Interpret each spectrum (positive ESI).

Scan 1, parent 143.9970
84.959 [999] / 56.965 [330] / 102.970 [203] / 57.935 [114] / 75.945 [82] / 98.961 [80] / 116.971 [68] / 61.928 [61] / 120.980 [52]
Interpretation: Reads as inorganic or metal-containing ion. Eluted at 200 s.

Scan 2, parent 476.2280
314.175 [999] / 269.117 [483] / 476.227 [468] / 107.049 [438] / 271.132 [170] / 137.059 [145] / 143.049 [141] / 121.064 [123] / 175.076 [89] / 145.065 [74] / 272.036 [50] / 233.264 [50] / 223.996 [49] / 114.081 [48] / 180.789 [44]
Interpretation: Neutral losses: C6H10O5 to 314.175. Main product ions: 314.175 C19H24NO3+, 271.132 C17H19O3+, 269.117 C17H17O3+, 143.049 C10H7O+, 137.059 C8H9O2+, 107.049 C7H7O+. Ion formula probably C25H34NO8+. Eluted at 201 s.
Possible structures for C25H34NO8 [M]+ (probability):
- COc1cc2c(cc1O)C(Cc1ccc(OC3OC(CO)C(O)C(O)C3O)cc1)[N+](C)(C)CC2, p=18%
- not listed, p=82%

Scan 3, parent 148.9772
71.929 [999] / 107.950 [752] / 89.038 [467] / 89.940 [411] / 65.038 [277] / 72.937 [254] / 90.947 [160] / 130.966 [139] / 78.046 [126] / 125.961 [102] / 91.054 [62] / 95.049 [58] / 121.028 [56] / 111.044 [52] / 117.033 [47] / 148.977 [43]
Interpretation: Reads as inorganic or metal-containing ion. Eluted at 204 s.

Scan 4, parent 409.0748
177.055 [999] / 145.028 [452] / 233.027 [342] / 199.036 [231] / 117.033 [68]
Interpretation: Fragments: 233.027 C6H10NaO8+, 177.055 C10H9O3+, 145.028 C9H5O2+. [M+Na]+ of C16H18O11; best candidate, uncertain: O-Feruloylgalactaric acid, COc1cc(C=CC(=O)OC(C(=O)O)C(O)C(O)C(O)C(=O)O)ccc1O. Likely class: Organooxygen compounds. Eluted at 205 s.
Possible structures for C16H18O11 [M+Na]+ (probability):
- O-Feruloylgalactaric acid, COc1cc(C=CC(=O)OC(C(=O)O)C(O)C(O)C(O)C(=O)O)ccc1O, p=51%
- not listed, p=49%

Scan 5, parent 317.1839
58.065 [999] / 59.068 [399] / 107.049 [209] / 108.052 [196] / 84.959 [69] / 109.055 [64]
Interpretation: Low-mass fragments fit 107.049 C7H7O+, 58.065 C3H8N+. Eluted at 206 s.

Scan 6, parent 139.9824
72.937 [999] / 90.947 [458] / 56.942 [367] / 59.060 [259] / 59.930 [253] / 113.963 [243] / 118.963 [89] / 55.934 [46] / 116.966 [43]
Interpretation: Reads as inorganic or metal-containing ion. Eluted at 211 s.

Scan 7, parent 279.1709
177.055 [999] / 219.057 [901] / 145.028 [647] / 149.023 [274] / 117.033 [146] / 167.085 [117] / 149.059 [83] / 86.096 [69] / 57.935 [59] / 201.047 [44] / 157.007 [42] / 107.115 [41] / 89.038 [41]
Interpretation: Peaks explained: 177.055 C10H9O3+, 149.023 C8H5O3+, 145.028 C9H5O2+, 117.033 C8H5O+. [M+H]+ of C15H22N2O3; best candidate, uncertain: Feruloylcadaverine, COc1cc(C=CC(=O)NCCCCCN)ccc1O. Likely class: Cinnamic acids and derivatives. Eluted at 212 s.
Possible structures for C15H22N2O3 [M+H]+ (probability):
- Feruloylcadaverine, COc1cc(C=CC(=O)NCCCCCN)ccc1O, p=69%
- not listed, p=31%

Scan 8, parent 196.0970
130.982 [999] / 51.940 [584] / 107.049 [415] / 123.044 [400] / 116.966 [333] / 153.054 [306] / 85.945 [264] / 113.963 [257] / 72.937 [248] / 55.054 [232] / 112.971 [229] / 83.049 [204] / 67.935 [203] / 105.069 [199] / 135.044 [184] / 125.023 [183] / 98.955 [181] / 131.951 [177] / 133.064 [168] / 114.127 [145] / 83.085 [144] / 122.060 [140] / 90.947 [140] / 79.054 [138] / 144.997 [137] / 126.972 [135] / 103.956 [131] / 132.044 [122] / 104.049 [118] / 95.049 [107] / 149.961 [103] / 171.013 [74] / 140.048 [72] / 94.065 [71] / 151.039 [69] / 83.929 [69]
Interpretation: Main product ions: 153.054 C8H9O3+, 123.044 C7H7O2+, 107.049 C7H7O+. C10H14NO3+; most likely C10H13NO3 as [M+H]+. No structure assigned. Some main peaks are unassigned, so the spectrum may be mixed. Eluted at 212 s.

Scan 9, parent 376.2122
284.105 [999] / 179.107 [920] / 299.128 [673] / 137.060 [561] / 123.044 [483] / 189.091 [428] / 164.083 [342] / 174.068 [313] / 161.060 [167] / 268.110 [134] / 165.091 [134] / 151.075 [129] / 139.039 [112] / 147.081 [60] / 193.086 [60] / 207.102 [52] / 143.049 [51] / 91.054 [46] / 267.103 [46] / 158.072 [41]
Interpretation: Main product ions: 179.107 C11H15O2+, 137.060 C8H9O2+, 123.044 C7H7O2+. Ion formula C21H30NO5+; adduct and structure open. Eluted at 213 s.

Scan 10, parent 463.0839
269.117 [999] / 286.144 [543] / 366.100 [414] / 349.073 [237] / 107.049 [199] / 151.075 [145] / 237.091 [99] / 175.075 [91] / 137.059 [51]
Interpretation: Low-mass fragments fit 151.075 C9H11O2+, 137.059 C8H9O2+, 107.049 C7H7O+. Eluted at 216 s.

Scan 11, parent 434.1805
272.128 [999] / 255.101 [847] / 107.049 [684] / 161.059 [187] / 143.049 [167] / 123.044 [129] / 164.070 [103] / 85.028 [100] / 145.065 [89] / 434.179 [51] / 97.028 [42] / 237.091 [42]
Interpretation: Fragment formulas: 272.128 C16H18NO3+, 255.101 C16H15O3+, 161.059 C10H9O2+, 143.049 C10H7O+, 123.044 C7H7O2+, 107.049 C7H7O+. Tentatively OCC1OC(Oc2ccc(CC3NCCc4cc(O)c(O)cc43)cc2)C(O)C(O)C1O or a related isomer (C22H27NO8, [M+H]+). Likely class: Isoquinolines and derivatives. Eluted at 219 s.
Possible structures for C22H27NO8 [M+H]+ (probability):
- OCC1OC(Oc2ccc(CC3NCCc4cc(O)c(O)cc43)cc2)C(O)C(O)C1O, p=48%
- not listed, p=52%

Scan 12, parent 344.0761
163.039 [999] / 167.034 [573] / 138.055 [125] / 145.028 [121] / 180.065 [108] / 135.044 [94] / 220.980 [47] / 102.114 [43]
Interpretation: Low-mass fragments fit 138.055 C7H8NO2+. Candidate ion formulas, none certain: C17H14NO7+ (88% of fragment height); C9H18N3O9S+ (88% of fragment height). Eluted at 220 s.

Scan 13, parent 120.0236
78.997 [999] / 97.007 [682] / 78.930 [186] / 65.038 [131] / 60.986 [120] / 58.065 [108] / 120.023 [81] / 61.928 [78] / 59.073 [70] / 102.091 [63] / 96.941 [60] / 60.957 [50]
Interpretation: Unknown. Eluted at 224 s.

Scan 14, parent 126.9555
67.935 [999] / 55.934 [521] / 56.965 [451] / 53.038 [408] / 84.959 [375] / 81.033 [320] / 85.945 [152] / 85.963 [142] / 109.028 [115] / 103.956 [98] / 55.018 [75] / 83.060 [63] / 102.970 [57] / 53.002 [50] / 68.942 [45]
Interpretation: Reads as inorganic or metal-containing ion. Eluted at 225 s.

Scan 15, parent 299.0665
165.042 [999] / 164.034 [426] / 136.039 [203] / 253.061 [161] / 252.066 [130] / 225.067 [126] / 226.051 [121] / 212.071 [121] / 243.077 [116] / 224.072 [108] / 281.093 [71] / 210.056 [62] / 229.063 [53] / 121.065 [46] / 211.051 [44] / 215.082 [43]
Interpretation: Neutral losses: CH2O2 to 253.061. Main product ions: 253.061 C14H9N2O3+, 164.034 C8H6NO3+, 136.039 C7H6NO2+. Ion formula probably C15H11N2O5+. Eluted at 226 s.

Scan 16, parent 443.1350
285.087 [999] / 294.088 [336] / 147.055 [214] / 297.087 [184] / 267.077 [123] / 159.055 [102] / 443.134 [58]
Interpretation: Candidate ion formulas, none certain: C20H25N2NaO6P+ (100% of fragment height); C24H19N4O5+ (96% of fragment height). Eluted at 226 s.

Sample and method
Sample origin: Piper fimbriulatum
Sample: method: Orbitrap ID-X, LC-MS/MS
Data set: MZmine-GNPS FBMN-IIMN Workshop Prague 2021 Raw and Processeed Data
Tags: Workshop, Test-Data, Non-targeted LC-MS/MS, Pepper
